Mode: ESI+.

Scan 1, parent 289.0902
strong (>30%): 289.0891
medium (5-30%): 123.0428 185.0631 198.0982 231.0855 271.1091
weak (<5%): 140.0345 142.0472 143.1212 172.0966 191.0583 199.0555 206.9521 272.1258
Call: Low-mass fragments fit 140.0345 C6H6NO3+. Formula: undetermined. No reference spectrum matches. It comes off at 1.7 min.

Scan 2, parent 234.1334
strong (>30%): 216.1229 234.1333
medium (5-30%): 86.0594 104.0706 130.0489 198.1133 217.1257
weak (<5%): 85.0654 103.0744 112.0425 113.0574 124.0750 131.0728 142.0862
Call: Tentatively Hopantenic acid, CC(C)(CO)C(O)C(=O)NCCCC(=O)O or a related isomer (C10H19NO5, [M+H]+). Estimated probability 0.63. It comes off at 1.8 min.
Ranked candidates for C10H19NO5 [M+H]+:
  Hopantenic acid, CC(C)(CO)C(O)C(=O)NCCCC(=O)O: 0.34
  CC(CNC(=O)C(O)C(C)(C)CO)C(=O)O: 0.29
  CC(CC(=O)O)NC(=O)C(O)C(C)(C)CO: 0.03
  none of these: 0.34
Fragment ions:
  m/z 85.0654 C5H9O+ (loss of C5H11NO4)
  m/z 86.0594 C4H8NO+ (loss of C6H12O4)
  m/z 103.0744 C5H11O2+ (loss of C5H9NO3)
  m/z 104.0706 C4H10NO2+ (loss of C6H10O3)
  m/z 124.0750 C7H10NO+ (loss of C3H10O4)
  m/z 130.0489 C5H8NO3+ (loss of C5H12O2)
  m/z 142.0862 C7H12NO2+ (loss of C3H8O3)
  m/z 216.1229 C10H18NO4+ (loss of H2O)
  m/z 234.1333 precursor

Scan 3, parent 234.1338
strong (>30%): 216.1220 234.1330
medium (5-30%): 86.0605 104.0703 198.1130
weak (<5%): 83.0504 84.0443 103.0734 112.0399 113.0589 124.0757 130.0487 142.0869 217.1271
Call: Tentatively Hopantenic acid, CC(C)(CO)C(O)C(=O)NCCCC(=O)O or a related isomer (C10H19NO5, [M+H]+). Estimated probability 0.63. It comes off at 1.8 min.
Ranked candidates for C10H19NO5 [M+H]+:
  Hopantenic acid, CC(C)(CO)C(O)C(=O)NCCCC(=O)O: 0.34
  CC(CNC(=O)C(O)C(C)(C)CO)C(=O)O: 0.29
  CC(CC(=O)O)NC(=O)C(O)C(C)(C)CO: 0.03
  none of these: 0.34
Fragment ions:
  m/z 84.0443 C4H6NO+ (loss of C6H14O4)
  m/z 86.0605 C4H8NO+ (loss of C6H12O4)
  m/z 104.0703 C4H10NO2+ (loss of C6H10O3)
  m/z 112.0399 C5H6NO2+ (loss of C5H14O3)
  m/z 113.0589 C6H9O2+ (loss of C4H11NO3)
  m/z 124.0757 C7H10NO+ (loss of C3H10O4)
  m/z 142.0869 C7H12NO2+ (loss of C3H8O3)
  m/z 198.1130 C10H16NO3+ (loss of 2 H2O)
  m/z 216.1220 C10H18NO4+ (loss of H2O)
  m/z 234.1330 precursor

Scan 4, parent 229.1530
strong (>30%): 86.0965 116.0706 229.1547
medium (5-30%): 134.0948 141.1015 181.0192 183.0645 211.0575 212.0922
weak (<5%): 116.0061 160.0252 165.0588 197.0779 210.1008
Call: Low-mass fragments fit 116.0706 C5H10NO2+, 86.0965 C5H12N+. Commonly read as 86.0965 (leucine or isoleucine immonium), though other structures fit. Formula: undetermined. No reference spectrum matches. It comes off at 1.8 min.

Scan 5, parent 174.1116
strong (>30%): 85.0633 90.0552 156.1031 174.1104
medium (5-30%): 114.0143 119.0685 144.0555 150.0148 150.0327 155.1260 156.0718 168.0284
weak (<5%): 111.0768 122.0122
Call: Low-mass fragments fit 90.0552 C3H8NO2+. Formula: undetermined. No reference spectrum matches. It comes off at 1.9 min.

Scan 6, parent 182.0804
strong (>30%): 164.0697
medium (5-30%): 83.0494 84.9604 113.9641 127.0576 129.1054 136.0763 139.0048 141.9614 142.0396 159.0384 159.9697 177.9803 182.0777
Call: Ion C9H12NO3+, likely [M+H]+ of C9H11NO3; structure open. Estimated probability 0.80. It comes off at 1.9 min.
Fragment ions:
  m/z 83.0494 C5H7O+ (loss of C4H5NO2)
  m/z 136.0763 C8H10NO+ (loss of CH2O2)
  m/z 164.0697 C9H10NO2+ (loss of H2O)

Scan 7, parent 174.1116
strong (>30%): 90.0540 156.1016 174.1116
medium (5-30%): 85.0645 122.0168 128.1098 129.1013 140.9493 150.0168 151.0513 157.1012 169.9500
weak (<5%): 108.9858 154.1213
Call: Ion C8H16NO3+, likely [M+H]+ of C8H15NO3; structure open. This scan alone may not settle the call. Estimated probability 0.88. It comes off at 1.9 min.
Fragment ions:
  m/z 85.0645 C5H9O+ (loss of C3H7NO2)
  m/z 90.0540 C3H8NO2+ (loss of C5H8O)
  m/z 156.1016 C8H14NO2+ (loss of H2O)
  m/z 174.1116 precursor

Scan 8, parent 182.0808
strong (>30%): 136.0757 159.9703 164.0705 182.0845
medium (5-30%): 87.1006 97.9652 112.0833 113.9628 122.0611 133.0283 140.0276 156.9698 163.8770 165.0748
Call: Ion C9H12NO3+, likely [M+H]+ of C9H11NO3; structure open. This scan alone may not settle the call. Estimated probability 0.84. It comes off at 1.9 min.
Fragment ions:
  m/z 133.0283 C8H5O2+ (loss of CH7NO)
  m/z 136.0757 C8H10NO+ (loss of CH2O2)
  m/z 164.0705 C9H10NO2+ (loss of H2O)

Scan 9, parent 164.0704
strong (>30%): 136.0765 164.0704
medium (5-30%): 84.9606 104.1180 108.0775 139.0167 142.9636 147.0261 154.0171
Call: Best ion formula, uncertain: C9H10NO2+. It comes off at 1.9 min.

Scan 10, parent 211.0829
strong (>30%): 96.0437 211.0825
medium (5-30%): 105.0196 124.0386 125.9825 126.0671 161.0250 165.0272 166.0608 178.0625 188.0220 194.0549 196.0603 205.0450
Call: Tentatively 1,3,7-trimethyluric acid, Cn1c(=O)c2c(nc(O)n2C)n(C)c1=O or a related isomer (C8H10N4O3, [M+H]+). This scan alone may not settle the call. Estimated probability 0.59. It comes off at 1.9 min.
Ranked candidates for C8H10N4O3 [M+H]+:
  1,3,7-trimethyluric acid, Cn1c(=O)c2c(nc(O)n2C)n(C)c1=O: 0.35
  1,7,9-trimethyl-3H-purine-2,6,8-trione, Cn1c(=O)[nH]c2c(c1=O)n(C)c(=O)n2C: 0.15
  1,3,9-trimethyluric acid, Cn1c(=O)c2[nH]c(=O)n(C)c2n(C)c1=O: 0.10
  none of these: 0.40
Fragment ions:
  m/z 96.0437 C5H6NO+ (loss of C3H5N3O2)
  m/z 105.0196 C4HN4+ (loss of C4H10O3)
  m/z 124.0386 C6H6NO2+ (loss of C2H5N3O)
  m/z 166.0608 C7H8N3O2+ (loss of CH3NO)
  m/z 194.0549 C8H8N3O3+ (loss of NH3)
  m/z 211.0825 precursor

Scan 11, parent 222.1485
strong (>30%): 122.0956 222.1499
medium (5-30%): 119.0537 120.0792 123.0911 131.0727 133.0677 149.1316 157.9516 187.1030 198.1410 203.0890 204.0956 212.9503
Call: Best ion formula, uncertain: C13H20NO2+. It comes off at 1.9 min.

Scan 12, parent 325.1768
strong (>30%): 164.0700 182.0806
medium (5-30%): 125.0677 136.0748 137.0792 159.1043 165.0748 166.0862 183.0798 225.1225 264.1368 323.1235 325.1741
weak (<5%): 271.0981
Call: Tentative formulas, best first: C16H25N2O5+ 0.24. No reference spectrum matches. It comes off at 1.9 min.

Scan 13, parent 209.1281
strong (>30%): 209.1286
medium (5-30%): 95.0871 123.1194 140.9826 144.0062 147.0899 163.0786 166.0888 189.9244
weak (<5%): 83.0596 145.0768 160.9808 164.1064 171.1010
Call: Best ion formula, uncertain: C11H17N2O2+. This ion alone may not settle the call. It comes off at 1.9 min.

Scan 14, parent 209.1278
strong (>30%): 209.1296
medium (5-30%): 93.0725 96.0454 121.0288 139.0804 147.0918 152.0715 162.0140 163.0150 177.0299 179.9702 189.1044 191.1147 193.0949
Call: Best ion formula, uncertain: C11H17N2O2+. It comes off at 2.0 min.

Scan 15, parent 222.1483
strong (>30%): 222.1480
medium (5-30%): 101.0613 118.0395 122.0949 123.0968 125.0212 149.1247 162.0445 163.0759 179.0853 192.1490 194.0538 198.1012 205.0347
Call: Best ion formula, uncertain: C13H20NO2+. It comes off at 2.0 min.

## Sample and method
Sample origin: Homo sapiens
Acquired on: maXis impact HD
Method: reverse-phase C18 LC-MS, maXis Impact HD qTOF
Extract: 90% ethanol-water
Material: stool (fecal swab)
Data set: American Gut Phase 1 - Metabolomics
MassIVE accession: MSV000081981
